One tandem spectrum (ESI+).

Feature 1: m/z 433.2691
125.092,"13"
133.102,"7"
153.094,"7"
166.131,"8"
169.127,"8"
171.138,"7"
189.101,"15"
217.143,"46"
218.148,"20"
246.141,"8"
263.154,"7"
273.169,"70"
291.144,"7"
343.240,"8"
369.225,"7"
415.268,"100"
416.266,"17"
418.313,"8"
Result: Best ion formula, uncertain: C25H33N6O+. RT 312 s.

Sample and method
Sample origin: Mus musculus
Mass spectrometer: maXis
Preparation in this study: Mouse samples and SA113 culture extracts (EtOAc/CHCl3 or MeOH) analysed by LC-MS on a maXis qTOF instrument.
Run details: group: G2
Study: Staphylococcus aureus SA113 - Mice atopic dermatitis experiments
MassIVE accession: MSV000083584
